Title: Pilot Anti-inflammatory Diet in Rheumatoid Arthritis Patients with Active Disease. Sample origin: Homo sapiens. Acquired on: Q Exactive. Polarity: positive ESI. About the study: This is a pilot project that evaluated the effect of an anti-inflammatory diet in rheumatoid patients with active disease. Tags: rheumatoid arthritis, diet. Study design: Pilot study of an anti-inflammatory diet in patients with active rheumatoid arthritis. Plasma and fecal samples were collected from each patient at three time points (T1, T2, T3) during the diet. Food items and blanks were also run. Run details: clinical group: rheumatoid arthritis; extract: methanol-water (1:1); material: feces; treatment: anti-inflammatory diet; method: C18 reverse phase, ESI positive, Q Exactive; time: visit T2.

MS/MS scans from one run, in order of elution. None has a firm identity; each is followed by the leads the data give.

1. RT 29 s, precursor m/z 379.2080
70.0657=0.078 [C4H8N+]
84.0813=0.101 [C5H10N+]
86.0969=0.049 [C5H12N+]
99.0446=0.112 [C5H7O2+]
100.0762=0.306 [C5H10NO+]
101.0603=0.147 [C5H9O2+]
117.0550=0.157 [C5H9O3+]
118.0866=0.571 [C5H12NO2+]
126.0914=0.051 [C7H12NO+]
144.1019=0.097 [C7H14NO2+]
216.1230=0.183 [C10H18NO4+]
234.1337=0.490 [C10H20NO5+]
244.1180=0.177 [C11H18NO5+]
379.2078=1.000 [C16H31N2O8+ (precursor)]
Annotation?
Likely formula C16H30N2O8 ([M+H]+, ion C16H31N2O8+).

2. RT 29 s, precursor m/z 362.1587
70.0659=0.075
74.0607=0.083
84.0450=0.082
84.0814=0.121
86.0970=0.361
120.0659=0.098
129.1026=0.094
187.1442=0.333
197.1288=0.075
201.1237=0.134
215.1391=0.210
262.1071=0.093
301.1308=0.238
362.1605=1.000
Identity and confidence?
Small ions: 129.1026 C6H13N2O+, 120.0659 C4H10NO3+, 86.0970 C5H12N+, 84.0814 C5H10N+, 84.0450 C4H6NO+, 74.0607 C3H8NO+, 70.0659 C4H8N+. Possible markers: 86.0970 (leucine or isoleucine immonium), 84.0814 (lysine or pipecolate immonium), 84.0450 (glutamate or glutamine fragment). No confident formula. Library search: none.

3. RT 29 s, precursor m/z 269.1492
55.0551=0.064 [C4H7+]
69.0455=0.164 [C3H5N2+]
70.0658=0.019 [C4H8N+]
83.0497=0.028 [C5H7O+]
84.0813=0.036 [C5H10N+]
86.0971=0.030 [C5H12N+]
101.0602=0.111 [C5H9O2+]
110.0717=0.040
151.0868=0.029 [C8H11N2O+]
152.0702=0.018 [C8H10NO2+]
156.0770=0.043
169.0972=0.254 [C8H13N2O2+]
211.1077=0.022 [C10H15N2O3+]
269.1494=1.000 [C13H21N2O4+ (precursor)]
Best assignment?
Best ion formula, uncertain: C13H21N2O4+. A better scan would help confirm this.

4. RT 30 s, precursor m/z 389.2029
70.0658=0.181 [C4H8N+]
72.0814=0.216 [C4H10N+]
84.0450=0.300 [C4H6NO+]
84.0814=0.652 [C5H10N+]
86.0970=0.593 [C5H12N+]
102.0554=0.278 [C4H8NO2+]
129.1025=1.000 [C6H13N2O+]
130.0500=0.231 [C5H8NO3+]
147.0765=0.160 [C5H11N2O3+]
148.0605=0.437 [C5H10NO4+]
196.1447=0.389 [C10H18N3O+]
197.1286=0.431 [C10H17N2O2+]
240.1348=0.208 [C11H18N3O3+]
371.1913=0.198
What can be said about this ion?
[M+H]+ of C16H28N4O7; a weak lead is Gln-Leu-Glu, CC(C)CC(NC(=O)C(N)CCC(N)=O)C(=O)NC(CCC(=O)O)C(=O)O or something close to it.

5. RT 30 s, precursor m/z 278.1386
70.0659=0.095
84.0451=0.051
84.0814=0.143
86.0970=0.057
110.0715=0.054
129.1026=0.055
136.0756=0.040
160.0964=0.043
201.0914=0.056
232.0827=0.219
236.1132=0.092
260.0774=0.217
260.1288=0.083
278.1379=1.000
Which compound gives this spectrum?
Best ion formula, uncertain: C15H20NO4+. Another ion of the same compound would help confirm this.

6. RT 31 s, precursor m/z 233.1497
56.0503=0.089 [C3H6N+]
58.0659=0.032
74.0607=1.000 [C3H8NO+]
84.0450=0.034
86.0970=0.284 [C5H12N+]
101.0714=0.055 [C4H9N2O+]
132.1021=0.351 [C6H14NO2+]
142.1227=0.026
169.1334=0.032
187.1442=0.265 [C9H19N2O2+]
215.1390=0.060 [C10H19N2O3+]
233.1497=0.135 [C10H21N2O4+ (precursor)]
Annotation?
Likely formula C10H20N2O4 ([M+H]+, ion C10H21N2O4+).
Possible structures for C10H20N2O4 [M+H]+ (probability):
- Threonylleucine, CC(C)CC(NC(=O)C(N)C(C)O)C(=O)O (0.30)
- Thr-Ile, CCC(C)C(NC(=O)C(N)C(C)O)C(=O)O (0.10)
- none of these (0.60)

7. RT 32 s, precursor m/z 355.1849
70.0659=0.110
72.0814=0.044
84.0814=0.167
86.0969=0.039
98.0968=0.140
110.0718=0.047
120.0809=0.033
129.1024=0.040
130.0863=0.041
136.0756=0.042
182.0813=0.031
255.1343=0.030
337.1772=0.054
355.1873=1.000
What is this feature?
Tentative formulas, best first: C17H27N2O6+ (score 0.75, explains 91%). Top candidate: [M+H]+ of C17H26N2O6. If C17H27N2O6+: main product ions: 337.1772 C17H25N2O5+, 255.1343 C12H19N2O4+, 182.0813 C9H12NO3+, 136.0756 C8H10NO+, 130.0863 C6H12NO2+, 129.1024 C6H13N2O+, 120.0809 C8H10N+, 98.0968 C6H12N+, 86.0969 C5H12N+, 84.0814 C5H10N+, 72.0814 C4H10N+, 70.0659 C4H8N+. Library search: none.

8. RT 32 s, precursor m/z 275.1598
70.0659=0.164 [C4H8N+]
72.0815=0.111 [C4H10N+]
84.0450=0.100 [C4H6NO+]
84.0814=0.487 [C5H10N+]
86.0970=0.265 [C5H12N+]
100.0763=0.071 [C5H10NO+]
101.0602=0.249 [C5H9O2+]
120.0811=0.159 [C8H10N+]
129.1024=0.104 [C6H13N2O+]
130.0867=0.166 [C6H12NO2+]
144.1020=0.083 [C7H14NO2+]
157.1337=0.092 [C8H17N2O+]
158.1372=0.082
275.1603=1.000 [C12H23N2O5+ (precursor)]
Identity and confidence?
Likely formula C12H22N2O5 ([M+H]+, ion C12H23N2O5+). Class: Carboxylic acids and derivatives.
Possible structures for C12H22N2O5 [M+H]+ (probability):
- CC(C)C(NCC(=O)NC(C(=O)O)C(C)C)C(=O)O (0.18)
- none of these (0.82)

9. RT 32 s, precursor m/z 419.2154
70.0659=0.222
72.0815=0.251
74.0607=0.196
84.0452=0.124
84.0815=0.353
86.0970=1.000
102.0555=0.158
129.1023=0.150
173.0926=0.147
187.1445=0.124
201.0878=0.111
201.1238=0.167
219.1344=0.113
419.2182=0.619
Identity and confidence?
Small ions: 173.0926 C7H13N2O3+, 129.1023 C6H13N2O+, 102.0555 C4H8NO2+, 86.0970 C5H12N+, 84.0815 C5H10N+, 84.0452 C4H6NO+, 74.0607 C3H8NO+, 72.0815 C4H10N+, 70.0659 C4H8N+. Possible markers: 86.0970 (leucine or isoleucine immonium), 84.0815 (lysine or pipecolate immonium), 70.0659 (proline immonium). Tentative formulas, best first: C20H32N2NaO6+ (score 0.17, explains 100%). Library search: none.

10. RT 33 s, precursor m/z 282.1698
55.0551=0.060 [C4H7+]
70.0657=0.015
72.0816=0.018
83.0498=0.037 [C5H7O+]
84.0815=0.036
101.0602=0.102 [C5H9O2+]
120.0809=0.013
129.1019=0.013
136.0759=0.017
137.0791=0.018
150.0780=0.015
182.0843=0.015
182.1177=0.342 [C10H16NO2+]
282.1706=1.000 [C15H24NO4+ (precursor)]
What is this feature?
Best ion formula, uncertain: C15H24NO4+. The call may need more than this one scan.

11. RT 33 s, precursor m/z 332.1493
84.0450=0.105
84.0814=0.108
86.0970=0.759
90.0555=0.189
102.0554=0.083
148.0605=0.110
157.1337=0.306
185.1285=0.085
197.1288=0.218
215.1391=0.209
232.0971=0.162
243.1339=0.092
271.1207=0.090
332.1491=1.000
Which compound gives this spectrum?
Small ions: 157.1337 C8H17N2O+, 102.0554 C4H8NO2+, 90.0555 C3H8NO2+, 86.0970 C5H12N+, 84.0814 C5H10N+, 84.0450 C4H6NO+. Possible markers: 86.0970 (leucine or isoleucine immonium). No confident formula. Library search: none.

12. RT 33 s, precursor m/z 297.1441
55.0551=0.074 [C4H7+]
70.0659=0.081 [C4H8N+]
83.0499=0.055 [C5H7O+]
84.0814=0.173 [C5H10N+]
86.0969=0.058 [C5H12N+]
101.0603=0.121 [C5H9O2+]
129.1027=0.063 [C6H13N2O+]
179.0817=0.328 [C9H11N2O2+]
193.0975=0.084 [C10H13N2O2+]
197.0378=0.097
197.0924=0.081 [C9H13N2O3+]
233.1405=0.061
279.1402=0.082
297.1454=1.000 [C14H21N2O5+ (precursor)]
What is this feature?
Best ion formula, uncertain: C14H21N2O5+. Another ion of the same compound would help confirm this.

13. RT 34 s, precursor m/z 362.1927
70.0659=0.285 [C4H8N+]
72.0815=0.158 [C4H10N+]
74.0607=0.164 [C3H8NO+]
84.0452=0.205 [C4H6NO+]
84.0813=0.272 [C5H10N+]
86.0970=1.000 [C5H12N+]
102.0555=0.262 [C4H8NO2+]
120.0657=0.455 [C4H10NO3+]
129.1026=0.202 [C6H13N2O+]
187.1442=0.467 [C9H19N2O2+]
197.1292=0.229 [C10H17N2O2+]
201.1235=0.160 [C9H17N2O3+]
215.1392=0.608 [C10H19N2O3+]
301.1297=0.231 [C14H21O7+]
Which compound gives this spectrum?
[M+H]+ of C15H27N3O7; a weak lead is Leu-Thr-Glu, CC(C)CC(N)C(=O)NC(C(=O)NC(CCC(=O)O)C(=O)O)C(C)O or something close to it.
Possible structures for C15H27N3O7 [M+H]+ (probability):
- Leu-Glu-Thr, CC(C)CC(N)C(=O)NC(CCC(=O)O)C(=O)NC(C(=O)O)C(C)O (0.09)
- Ile-Glu-Thr, CCC(C)C(N)C(=O)NC(CCC(=O)O)C(=O)NC(C(=O)O)C(C)O (0.05)
- Leu-Thr-Glu, CC(C)CC(N)C(=O)NC(C(=O)NC(CCC(=O)O)C(=O)O)C(C)O (0.04)
- none of these (0.82)

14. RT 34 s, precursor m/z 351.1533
70.0659=0.257 [C4H8N+]
72.0815=0.169 [C4H10N+]
84.0453=0.116 [C4H6NO+]
84.0814=0.423 [C5H10N+]
86.0970=0.246 [C5H12N+]
110.0721=0.087
120.0814=0.221 [C8H10N+]
129.1025=0.223 [C6H13N2O+]
130.0506=0.132 [C5H8NO3+]
147.0769=0.119 [C5H11N2O3+]
177.1024=0.084 [C10H13N2O+]
191.1184=0.065 [C11H15N2O+]
333.1467=0.244
351.1546=1.000 [C17H23N2O6+ (precursor)]
What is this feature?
Best ion formula, uncertain: C17H23N2O6+.

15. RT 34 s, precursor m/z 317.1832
70.0659=0.262 [C4H8N+]
72.0815=0.169 [C4H10N+]
75.0560=0.131 [C2H7N2O+]
84.0451=0.123 [C4H6NO+]
84.0815=0.597 [C5H10N+]
86.0970=1.000 [C5H12N+]
129.1025=0.539 [C6H13N2O+]
130.0866=0.126 [C6H12NO2+]
141.1025=0.126 [C7H13N2O+]
155.1182=0.220 [C8H15N2O+]
183.1130=0.270 [C9H15N2O2+]
186.0868=0.132 [C7H12N3O3+]
200.1395=0.996 [C9H18N3O2+]
228.1352=0.162 [C10H18N3O3+]
What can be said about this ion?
Likely formula C13H24N4O5 ([M+H]+, ion C13H25N4O5+).

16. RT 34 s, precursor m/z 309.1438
70.0658=0.283 [C4H8N+]
72.0815=0.380 [C4H10N+]
84.0451=0.133 [C4H6NO+]
84.0814=0.558 [C5H10N+]
86.0971=0.400 [C5H12N+]
110.0718=0.105
129.1024=0.194 [C6H13N2O+]
130.0860=0.157 [C6H12NO2+]
136.0761=0.078 [C8H10NO+]
147.1131=0.073 [C6H15N2O2+]
263.1028=0.077 [C13H15N2O4+]
263.1391=0.095 [C14H19N2O3+]
291.1348=0.129 [C15H19N2O4+]
309.1458=1.000 [C15H21N2O5+ (precursor)]
Annotation?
Best ion formula, uncertain: C15H21N2O5+. A better scan would help confirm this.

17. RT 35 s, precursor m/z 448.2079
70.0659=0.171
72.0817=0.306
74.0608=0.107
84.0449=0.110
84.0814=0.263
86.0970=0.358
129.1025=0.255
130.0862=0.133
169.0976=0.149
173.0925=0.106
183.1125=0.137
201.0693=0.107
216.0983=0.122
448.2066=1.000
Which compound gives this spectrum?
Small ions: 173.0925 C7H13N2O3+, 169.0976 C8H13N2O2+, 130.0862 C6H12NO2+, 129.1025 C6H13N2O+, 86.0970 C5H12N+, 84.0814 C5H10N+, 84.0449 C4H6NO+, 74.0608 C3H8NO+, 70.0659 C4H8N+. Possible markers: 86.0970 (leucine or isoleucine immonium), 84.0814 (lysine or pipecolate immonium), 84.0449 (glutamate or glutamine fragment). No confident formula. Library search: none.

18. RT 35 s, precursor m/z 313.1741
70.0658=0.075 [C4H8N+]
72.0814=0.066 [C4H10N+]
84.0813=0.132 [C5H10N+]
86.0969=0.140 [C5H12N+]
101.0601=0.074 [C5H9O2+]
110.0715=0.065
184.0604=0.075 [C8H10NO4+]
195.1128=0.126 [C10H15N2O2+]
196.1443=0.085
213.1234=0.071 [C10H17N2O3+]
236.0920=0.075 [C12H14NO4+]
260.0916=0.072
267.1732=0.095
313.1761=1.000 [C15H25N2O5+ (precursor)]
What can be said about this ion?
Best ion formula, uncertain: C15H25N2O5+. Another ion of the same compound would help confirm this.

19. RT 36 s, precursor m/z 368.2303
70.0660=0.121 [C4H8N+]
72.0815=0.089 [C4H10N+]
84.0813=0.124 [C5H10N+]
86.0969=0.111 [C5H12N+]
110.0716=1.000 [C5H8N3+]
120.0811=0.129 [C8H10N+]
164.1183=0.085 [C9H14N3+]
178.1339=0.111 [C10H16N3+]
207.1126=0.183 [C11H15N2O2+]
209.1397=0.189 [C10H17N4O+]
223.1551=0.300 [C11H19N4O+]
237.1357=0.179 [C11H17N4O2+]
251.1505=0.335 [C12H19N4O2+]
368.2288=0.170 [C17H30N5O4+ (precursor)]
What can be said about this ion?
[M+H]+ of C17H29N5O4; a weak lead is CC(C)CC(N)C(=O)NC(Cc1cnc[nH]1)C(=O)NC(C(=O)O)C(C)C or something close to it.

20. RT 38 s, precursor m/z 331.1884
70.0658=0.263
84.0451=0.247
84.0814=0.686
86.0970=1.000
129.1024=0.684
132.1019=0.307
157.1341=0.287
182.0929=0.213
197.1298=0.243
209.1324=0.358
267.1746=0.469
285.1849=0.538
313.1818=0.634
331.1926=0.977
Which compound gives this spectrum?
Small ions: 157.1341 C8H17N2O+, 132.1019 C6H14NO2+, 129.1024 C6H13N2O+, 86.0970 C5H12N+, 84.0814 C5H10N+, 84.0451 C4H6NO+, 70.0658 C4H8N+. Possible markers: 86.0970 (leucine or isoleucine immonium), 84.0814 (lysine or pipecolate immonium), 84.0451 (glutamate or glutamine fragment). No confident formula. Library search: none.

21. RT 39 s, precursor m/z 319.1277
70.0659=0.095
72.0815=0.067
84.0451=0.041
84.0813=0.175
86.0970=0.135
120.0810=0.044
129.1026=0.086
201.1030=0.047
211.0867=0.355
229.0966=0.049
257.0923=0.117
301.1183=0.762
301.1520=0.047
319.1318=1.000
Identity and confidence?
Losses from the precursor: H2O to 301.1183. Tentative formulas, best first: C16H19N2O5+ (score 0.68, explains 86%). Top candidate: [M+H]+ of C16H18N2O5. If C16H19N2O5+: fragment formulas: 301.1183 C16H17N2O4+, 257.0923 C14H13N2O3+, 211.0867 C13H11N2O+, 201.1030 C12H13N2O+, 129.1026 C6H13N2O+, 120.0810 C8H10N+, 86.0970 C5H12N+, 84.0813 C5H10N+, 84.0451 C4H6NO+, 72.0815 C4H10N+, 70.0659 C4H8N+. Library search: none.

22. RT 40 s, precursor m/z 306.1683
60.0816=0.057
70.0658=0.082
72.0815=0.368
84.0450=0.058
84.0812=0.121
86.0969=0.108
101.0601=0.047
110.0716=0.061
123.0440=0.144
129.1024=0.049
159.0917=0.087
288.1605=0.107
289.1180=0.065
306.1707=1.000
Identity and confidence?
Small ions: 159.0917 C10H11N2+, 129.1024 C6H13N2O+, 123.0440 C7H7O2+, 110.0716 C5H8N3+, 101.0601 C5H9O2+, 86.0969 C5H12N+, 84.0812 C5H10N+, 84.0450 C4H6NO+, 72.0815 C4H10N+, 70.0658 C4H8N+, 60.0816 C3H10N+. Possible markers: 159.0917 (tryptophan immonium), 110.0716 (histidine immonium), 86.0969 (leucine or isoleucine immonium). Tentative formulas, best first: C13H20N7O2+ (score 0.21, explains 82%). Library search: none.

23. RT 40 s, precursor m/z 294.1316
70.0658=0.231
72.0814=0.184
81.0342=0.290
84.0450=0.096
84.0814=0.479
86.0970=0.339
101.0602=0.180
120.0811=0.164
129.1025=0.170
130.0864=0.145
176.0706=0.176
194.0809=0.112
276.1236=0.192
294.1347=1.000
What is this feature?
Small ions: 130.0864 C6H12NO2+, 129.1025 C6H13N2O+, 120.0811 C8H10N+, 101.0602 C5H9O2+, 86.0970 C5H12N+, 84.0814 C5H10N+, 84.0450 C4H6NO+, 81.0342 C5H5O+, 72.0814 C4H10N+, 70.0658 C4H8N+. Possible markers: 120.0811 (phenylalanine immonium), 86.0970 (leucine or isoleucine immonium), 84.0814 (lysine or pipecolate immonium). Tentative formulas, best first: C13H21NNaO5+ (score 0.09, explains 76%). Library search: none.

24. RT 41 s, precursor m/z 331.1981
70.0659=0.124 [C4H8N+]
72.0815=0.572 [C4H10N+]
84.0814=0.257 [C5H10N+]
86.0970=0.594 [C5H12N+]
127.0869=0.178 [C6H11N2O+]
129.1026=0.258 [C6H13N2O+]
132.1021=0.229 [C6H14NO2+]
141.1026=0.233 [C7H13N2O+]
154.0975=0.195 [C7H12N3O+]
169.0969=0.177 [C8H13N2O2+]
186.1238=1.000 [C8H16N3O2+]
200.1033=0.126 [C8H14N3O3+]
214.1194=0.237 [C9H16N3O3+]
313.1844=0.203
Annotation?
[M+H]+ of C14H26N4O5; a weak lead is Asn-Val-Val, CC(C)C(NC(=O)C(NC(=O)C(N)CC(N)=O)C(C)C)C(=O)O or something close to it.
Possible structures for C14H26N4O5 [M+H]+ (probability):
- Asn-Val-Val, CC(C)C(NC(=O)C(NC(=O)C(N)CC(N)=O)C(C)C)C(=O)O (0.35)
- Gln-Ala-Leu, CC(C)CC(NC(=O)C(C)NC(=O)C(N)CCC(N)=O)C(=O)O (0.04)
- none of these (0.61)

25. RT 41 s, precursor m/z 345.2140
70.0657=0.174 [C4H8N+]
72.0815=1.000 [C4H10N+]
83.0611=0.139 [C4H7N2+]
84.0450=0.135 [C4H6NO+]
84.0813=0.188 [C5H10N+]
86.0970=0.245 [C5H12N+]
118.0866=0.805 [C5H12NO2+]
129.1028=0.163 [C6H13N2O+]
182.1291=0.751 [C9H16N3O+]
183.1130=0.596 [C9H15N2O2+]
184.0429=0.477
200.1404=0.342 [C9H18N3O2+]
210.1241=0.262 [C10H16N3O2+]
327.2025=0.258 [C15H27N4O4+]
Identity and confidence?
[M+H]+ of C15H28N4O5; a weak lead is Gln-Val-Val, CC(C)C(NC(=O)C(NC(=O)C(N)CCC(N)=O)C(C)C)C(=O)O or something close to it.
Possible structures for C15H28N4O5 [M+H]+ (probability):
- Gln-Val-Val, CC(C)C(NC(=O)C(NC(=O)C(N)CCC(N)=O)C(C)C)C(=O)O (0.39)
- none of these (0.61)

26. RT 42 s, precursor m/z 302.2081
69.0708=0.051 [C5H9+]
70.0658=0.068 [C4H8N+]
72.0815=0.427 [C4H10N+]
84.0814=0.114 [C5H10N+]
86.0970=1.000 [C5H12N+]
87.0445=0.039
102.0920=0.118 [C5H12NO+]
129.1026=0.041 [C6H13N2O+]
185.1649=0.591 [C10H21N2O+]
189.1241=0.059 [C8H17N2O3+]
203.1402=0.034
213.1599=0.179 [C11H21N2O2+]
216.1029=0.063
237.9801=0.035
Best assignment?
[M+H]+ of C14H27N3O4; a weak lead is Ile-Val-Ala, CCC(C)C(N)C(=O)NC(C(=O)NC(C)C(=O)O)C(C)C or something close to it.
Possible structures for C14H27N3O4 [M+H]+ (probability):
- Ile-Val-Ala, CCC(C)C(N)C(=O)NC(C(=O)NC(C)C(=O)O)C(C)C (0.24)
- Val-Ile-Ala, CCC(C)C(NC(=O)C(N)C(C)C)C(=O)NC(C)C(=O)O (0.04)
- Leu-Val-Ala, CC(C)CC(N)C(=O)NC(C(=O)NC(C)C(=O)O)C(C)C (0.03)
- none of these (0.69)

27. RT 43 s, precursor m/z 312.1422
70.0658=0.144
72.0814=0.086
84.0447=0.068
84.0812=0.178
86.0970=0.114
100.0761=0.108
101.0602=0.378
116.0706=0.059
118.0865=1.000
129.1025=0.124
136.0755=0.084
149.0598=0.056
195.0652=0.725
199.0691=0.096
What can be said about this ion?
Small ions: 129.1025 C6H13N2O+, 118.0865 C5H12NO2+, 116.0706 C5H10NO2+, 101.0602 C5H9O2+, 100.0761 C5H10NO+, 86.0970 C5H12N+, 84.0812 C5H10N+, 84.0447 C4H6NO+, 72.0814 C4H10N+, 70.0658 C4H8N+. Possible markers: 84.0812 (lysine or pipecolate immonium). No confident formula. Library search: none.

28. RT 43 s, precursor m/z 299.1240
70.0658=0.390 [C4H8N+]
83.0609=0.144 [C4H7N2+]
84.0814=0.413 [C5H10N+]
86.0970=0.197 [C5H12N+]
87.0446=0.144 [C4H7O2+]
178.0868=0.193 [C10H12NO2+]
194.0812=0.411 [C10H12NO3+]
221.0921=0.343 [C11H13N2O3+]
222.0760=0.746 [C11H12NO4+]
236.0917=0.224 [C12H14NO4+]
239.1024=0.202 [C11H15N2O4+]
246.0764=0.339 [C13H12NO4+]
264.0865=1.000 [C13H14NO5+]
281.1683=0.209
Best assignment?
Best ion formula, uncertain: C13H19N2O6+.
Possible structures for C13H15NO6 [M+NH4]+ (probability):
- O=C(O)CCc1cc(O)c2n(c1=O)C(C(=O)O)CCC2 (0.16)
- none of these (0.84)

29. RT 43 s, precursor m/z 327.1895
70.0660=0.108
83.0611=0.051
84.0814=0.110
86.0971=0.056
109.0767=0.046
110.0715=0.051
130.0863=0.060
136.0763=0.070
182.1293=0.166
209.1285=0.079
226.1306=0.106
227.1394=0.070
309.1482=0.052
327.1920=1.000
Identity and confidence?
Small ions: 130.0863 C6H12NO2+, 110.0715 C5H8N3+, 109.0767 C6H9N2+, 86.0971 C5H12N+, 84.0814 C5H10N+, 83.0611 C4H7N2+. Possible markers: 110.0715 (histidine immonium), 86.0971 (leucine or isoleucine immonium), 84.0814 (lysine or pipecolate immonium). No confident formula. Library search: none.
